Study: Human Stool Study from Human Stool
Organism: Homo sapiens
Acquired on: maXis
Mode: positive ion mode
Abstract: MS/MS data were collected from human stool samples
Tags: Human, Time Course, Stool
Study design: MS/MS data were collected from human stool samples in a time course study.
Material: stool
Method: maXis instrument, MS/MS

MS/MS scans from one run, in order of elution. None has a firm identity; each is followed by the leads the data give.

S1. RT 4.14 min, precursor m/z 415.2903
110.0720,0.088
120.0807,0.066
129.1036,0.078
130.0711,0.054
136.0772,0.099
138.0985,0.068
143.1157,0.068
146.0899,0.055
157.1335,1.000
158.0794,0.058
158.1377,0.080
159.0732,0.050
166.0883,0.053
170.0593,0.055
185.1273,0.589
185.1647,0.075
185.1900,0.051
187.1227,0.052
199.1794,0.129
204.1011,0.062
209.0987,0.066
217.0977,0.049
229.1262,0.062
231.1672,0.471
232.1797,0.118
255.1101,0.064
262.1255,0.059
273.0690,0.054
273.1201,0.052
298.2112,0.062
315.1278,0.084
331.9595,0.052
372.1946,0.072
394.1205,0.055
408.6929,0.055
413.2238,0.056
C20H39N4O5+; most likely C20H38N4O5 as [M+H]+. No structure assigned. Likely class: Polypeptides. This scan alone may not settle the call.

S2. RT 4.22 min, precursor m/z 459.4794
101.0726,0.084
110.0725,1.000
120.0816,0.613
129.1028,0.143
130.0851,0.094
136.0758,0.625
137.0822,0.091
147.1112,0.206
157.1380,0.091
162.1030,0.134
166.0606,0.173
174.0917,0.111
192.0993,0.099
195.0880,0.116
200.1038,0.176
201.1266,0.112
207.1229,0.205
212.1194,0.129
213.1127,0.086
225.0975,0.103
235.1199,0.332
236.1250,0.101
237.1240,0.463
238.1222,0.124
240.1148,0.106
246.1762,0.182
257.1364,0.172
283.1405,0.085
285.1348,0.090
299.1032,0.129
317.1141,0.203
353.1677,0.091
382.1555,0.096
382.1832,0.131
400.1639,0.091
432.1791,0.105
Low-mass fragments fit 147.1112 C6H15N2O2+, 101.0726 C4H9N2O+.

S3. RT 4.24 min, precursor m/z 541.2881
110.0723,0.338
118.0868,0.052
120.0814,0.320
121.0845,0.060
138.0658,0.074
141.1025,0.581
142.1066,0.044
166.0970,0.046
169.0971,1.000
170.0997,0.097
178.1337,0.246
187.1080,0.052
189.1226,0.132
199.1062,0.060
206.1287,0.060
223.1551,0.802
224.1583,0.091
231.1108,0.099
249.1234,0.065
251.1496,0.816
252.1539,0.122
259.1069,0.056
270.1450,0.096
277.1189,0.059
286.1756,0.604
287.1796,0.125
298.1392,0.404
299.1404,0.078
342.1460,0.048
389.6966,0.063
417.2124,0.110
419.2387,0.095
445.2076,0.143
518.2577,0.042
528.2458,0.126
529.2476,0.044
Low-mass fragments fit 120.0814 C8H10N+, 118.0868 C5H12NO2+.

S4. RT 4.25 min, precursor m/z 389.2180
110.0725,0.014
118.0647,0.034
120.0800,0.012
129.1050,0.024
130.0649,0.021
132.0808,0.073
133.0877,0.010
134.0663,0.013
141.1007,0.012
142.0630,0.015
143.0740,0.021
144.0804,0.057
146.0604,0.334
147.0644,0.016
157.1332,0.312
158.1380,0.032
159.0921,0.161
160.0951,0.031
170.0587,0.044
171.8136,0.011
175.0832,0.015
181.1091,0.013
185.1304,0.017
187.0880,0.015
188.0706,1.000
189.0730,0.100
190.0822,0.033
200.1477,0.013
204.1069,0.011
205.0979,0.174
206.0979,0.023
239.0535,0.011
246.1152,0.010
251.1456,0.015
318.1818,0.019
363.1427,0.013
[M+H]+ of C20H28N4O4; a weak lead is CC(C)CC(NC(=O)C(C)N)C(=O)NC(Cc1c[nH]c2ccccc12)C(=O)O or something close to it. Likely class: Polypeptides.
Chance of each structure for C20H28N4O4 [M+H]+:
  CC(C)CC(NC(=O)C(C)N)C(=O)NC(Cc1c[nH]c2ccccc12)C(=O)O, p=31%
  CCC(C)C(NC(=O)C(C)N)C(=O)NC(Cc1c[nH]c2ccccc12)C(=O)O, p=4%
  not listed, p=65%

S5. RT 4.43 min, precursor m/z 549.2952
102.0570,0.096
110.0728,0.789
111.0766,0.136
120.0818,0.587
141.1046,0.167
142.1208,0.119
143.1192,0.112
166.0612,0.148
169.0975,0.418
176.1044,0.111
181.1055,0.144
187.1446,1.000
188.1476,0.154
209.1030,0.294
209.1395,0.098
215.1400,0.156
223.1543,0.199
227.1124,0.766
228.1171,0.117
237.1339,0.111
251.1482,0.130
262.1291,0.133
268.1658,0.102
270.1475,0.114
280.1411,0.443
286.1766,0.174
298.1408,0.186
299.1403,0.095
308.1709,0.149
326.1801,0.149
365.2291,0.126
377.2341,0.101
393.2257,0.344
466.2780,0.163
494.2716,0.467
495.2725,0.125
Tentative formulas, best first: C24H45N4O8S+ (96% of fragment height).

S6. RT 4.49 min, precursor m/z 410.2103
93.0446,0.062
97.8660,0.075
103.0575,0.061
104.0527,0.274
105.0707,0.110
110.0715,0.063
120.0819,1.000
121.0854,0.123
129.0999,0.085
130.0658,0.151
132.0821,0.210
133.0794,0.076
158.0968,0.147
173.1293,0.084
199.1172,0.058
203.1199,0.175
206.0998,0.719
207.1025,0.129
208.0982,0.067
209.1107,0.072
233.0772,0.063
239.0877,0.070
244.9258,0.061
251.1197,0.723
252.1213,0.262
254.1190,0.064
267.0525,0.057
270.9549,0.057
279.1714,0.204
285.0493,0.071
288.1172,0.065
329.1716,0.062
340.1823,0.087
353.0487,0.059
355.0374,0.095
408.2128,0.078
Assigned ions: 251.1197 C13H19N2OS+, 120.0819 C8H10N+. [M+H]+ of C20H31N3O4S; a weak lead is Met-Phe-Leu, CSCCC(N)C(=O)NC(Cc1ccccc1)C(=O)NC(CC(C)C)C(=O)O or something close to it. Likely class: Polypeptides.
Chance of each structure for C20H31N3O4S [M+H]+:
  Met-Phe-Leu, CSCCC(N)C(=O)NC(Cc1ccccc1)C(=O)NC(CC(C)C)C(=O)O, p=52%
  Met-Phe-Ile, CCC(C)C(NC(=O)C(Cc1ccccc1)NC(=O)C(N)CCSC)C(=O)O, p=6%
  not listed, p=42%

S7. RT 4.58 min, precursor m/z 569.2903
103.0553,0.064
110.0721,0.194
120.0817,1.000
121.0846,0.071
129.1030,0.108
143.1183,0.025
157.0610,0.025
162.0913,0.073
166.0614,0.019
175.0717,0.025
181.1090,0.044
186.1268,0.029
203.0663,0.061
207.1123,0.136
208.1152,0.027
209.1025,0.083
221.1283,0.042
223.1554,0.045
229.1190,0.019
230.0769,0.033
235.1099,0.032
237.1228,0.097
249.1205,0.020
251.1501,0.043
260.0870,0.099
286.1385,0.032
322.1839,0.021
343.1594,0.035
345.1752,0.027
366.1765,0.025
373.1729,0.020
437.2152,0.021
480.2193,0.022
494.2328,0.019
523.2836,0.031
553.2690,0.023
Best ion formula, uncertain: C25H41N6O9+. The call may need more than this one scan.

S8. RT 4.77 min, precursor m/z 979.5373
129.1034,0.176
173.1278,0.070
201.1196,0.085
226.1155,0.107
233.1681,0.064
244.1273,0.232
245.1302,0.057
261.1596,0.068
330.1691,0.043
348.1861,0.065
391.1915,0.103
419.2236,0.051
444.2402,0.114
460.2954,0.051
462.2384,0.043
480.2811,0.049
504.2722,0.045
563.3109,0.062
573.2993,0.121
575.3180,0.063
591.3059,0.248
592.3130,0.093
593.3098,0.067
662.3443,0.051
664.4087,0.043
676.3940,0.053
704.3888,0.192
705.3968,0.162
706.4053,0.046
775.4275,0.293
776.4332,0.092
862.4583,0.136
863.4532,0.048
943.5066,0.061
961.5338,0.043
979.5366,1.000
Losses from the precursor: H2O to 961.5338.
